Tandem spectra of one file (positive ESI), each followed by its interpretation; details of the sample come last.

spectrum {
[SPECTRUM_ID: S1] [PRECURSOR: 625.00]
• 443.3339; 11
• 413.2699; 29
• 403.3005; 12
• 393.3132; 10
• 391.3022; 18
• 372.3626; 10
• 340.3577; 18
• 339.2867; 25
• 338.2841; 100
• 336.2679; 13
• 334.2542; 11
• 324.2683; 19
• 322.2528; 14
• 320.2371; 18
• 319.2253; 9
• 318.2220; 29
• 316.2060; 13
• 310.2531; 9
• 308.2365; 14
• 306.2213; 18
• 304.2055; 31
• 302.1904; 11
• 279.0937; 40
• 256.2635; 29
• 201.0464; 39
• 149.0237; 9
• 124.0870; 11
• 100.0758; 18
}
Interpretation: Reads as siloxane background ion. A better scan would help confirm this. (p = 0.93). Observed at 12.7 min.

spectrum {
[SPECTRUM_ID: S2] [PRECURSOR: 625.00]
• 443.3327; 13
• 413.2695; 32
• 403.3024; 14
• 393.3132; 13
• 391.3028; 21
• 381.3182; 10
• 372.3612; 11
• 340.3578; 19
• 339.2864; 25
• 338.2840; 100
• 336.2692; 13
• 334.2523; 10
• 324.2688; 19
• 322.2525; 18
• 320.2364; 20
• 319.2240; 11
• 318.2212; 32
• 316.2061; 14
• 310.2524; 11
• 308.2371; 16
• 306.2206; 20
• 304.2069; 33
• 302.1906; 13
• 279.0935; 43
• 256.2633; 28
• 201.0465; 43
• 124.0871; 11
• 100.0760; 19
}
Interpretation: Reads as siloxane background ion. A better scan would help confirm this. (p = 0.93). Observed at 12.7 min.

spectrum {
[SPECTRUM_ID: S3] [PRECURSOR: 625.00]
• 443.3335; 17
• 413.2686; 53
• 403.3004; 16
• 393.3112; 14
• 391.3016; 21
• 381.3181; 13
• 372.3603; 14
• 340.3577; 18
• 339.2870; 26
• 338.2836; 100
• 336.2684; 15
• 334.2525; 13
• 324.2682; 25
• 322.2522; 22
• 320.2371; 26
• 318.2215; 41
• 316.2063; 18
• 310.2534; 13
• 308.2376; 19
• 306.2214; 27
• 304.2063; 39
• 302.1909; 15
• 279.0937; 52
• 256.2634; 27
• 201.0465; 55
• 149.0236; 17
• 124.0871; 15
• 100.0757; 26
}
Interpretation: Reads as siloxane background ion. A better scan would help confirm this. (p = 0.93). Observed at 12.7 min.

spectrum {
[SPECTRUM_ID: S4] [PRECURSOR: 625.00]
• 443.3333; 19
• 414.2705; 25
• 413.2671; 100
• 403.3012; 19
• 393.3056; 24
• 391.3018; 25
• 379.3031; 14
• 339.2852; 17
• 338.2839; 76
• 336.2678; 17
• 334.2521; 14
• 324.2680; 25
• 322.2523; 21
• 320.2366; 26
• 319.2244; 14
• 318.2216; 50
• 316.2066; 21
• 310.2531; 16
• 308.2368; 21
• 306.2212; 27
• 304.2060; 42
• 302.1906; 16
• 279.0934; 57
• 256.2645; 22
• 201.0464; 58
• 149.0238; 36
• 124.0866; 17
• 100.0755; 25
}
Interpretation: Reads as siloxane background ion. A better scan would help confirm this. (p = 0.93). Observed at 12.8 min.

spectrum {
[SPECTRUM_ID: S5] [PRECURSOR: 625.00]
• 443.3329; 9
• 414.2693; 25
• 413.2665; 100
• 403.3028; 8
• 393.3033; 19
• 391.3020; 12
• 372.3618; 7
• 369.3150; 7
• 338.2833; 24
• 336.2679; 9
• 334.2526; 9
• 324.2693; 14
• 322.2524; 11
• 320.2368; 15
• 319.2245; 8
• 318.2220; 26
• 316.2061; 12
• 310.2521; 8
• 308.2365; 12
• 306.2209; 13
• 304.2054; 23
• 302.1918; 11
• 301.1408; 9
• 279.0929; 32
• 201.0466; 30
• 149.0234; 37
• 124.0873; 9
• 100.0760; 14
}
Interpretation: Reads as siloxane background ion. A better scan would help confirm this. (p = 0.93). Observed at 12.8 min.

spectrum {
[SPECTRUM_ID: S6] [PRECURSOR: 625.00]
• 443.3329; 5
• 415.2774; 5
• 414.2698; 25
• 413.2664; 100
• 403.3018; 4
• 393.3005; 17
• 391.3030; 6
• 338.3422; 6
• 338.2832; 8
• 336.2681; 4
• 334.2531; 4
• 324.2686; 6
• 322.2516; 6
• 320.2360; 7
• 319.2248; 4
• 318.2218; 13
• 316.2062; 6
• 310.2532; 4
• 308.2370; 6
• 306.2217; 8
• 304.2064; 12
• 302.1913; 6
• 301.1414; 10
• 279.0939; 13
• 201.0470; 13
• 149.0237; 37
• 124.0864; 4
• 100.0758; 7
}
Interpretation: Reads as siloxane background ion. A better scan would help confirm this. (p = 0.93). Observed at 12.8 min.

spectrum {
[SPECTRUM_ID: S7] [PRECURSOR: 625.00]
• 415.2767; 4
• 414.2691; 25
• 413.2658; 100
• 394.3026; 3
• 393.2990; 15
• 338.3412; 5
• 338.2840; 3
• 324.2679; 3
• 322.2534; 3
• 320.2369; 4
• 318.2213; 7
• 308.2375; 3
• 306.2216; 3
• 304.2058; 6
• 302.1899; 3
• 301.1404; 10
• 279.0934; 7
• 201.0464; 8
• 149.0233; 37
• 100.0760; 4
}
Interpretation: Reads as siloxane background ion. A better scan would help confirm this. (p = 0.93). Observed at 12.8 min.

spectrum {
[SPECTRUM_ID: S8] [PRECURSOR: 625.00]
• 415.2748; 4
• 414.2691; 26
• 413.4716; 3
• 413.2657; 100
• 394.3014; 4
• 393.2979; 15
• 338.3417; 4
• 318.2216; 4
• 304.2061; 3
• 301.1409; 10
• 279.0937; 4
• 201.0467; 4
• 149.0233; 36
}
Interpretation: Reads as siloxane background ion. A better scan would help confirm this. (p = 0.93). Observed at 12.8 min.

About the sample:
Source given for the study: cover crops
Preparation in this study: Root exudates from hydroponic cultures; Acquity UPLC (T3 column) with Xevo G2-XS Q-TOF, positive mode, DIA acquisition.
Run details: material: root exudate; method: UPLC T3 column, positive mode, Q-TOF DIA; setting: hydroponic
Study: CoverCrop RootExudates LCMS/MS DIA
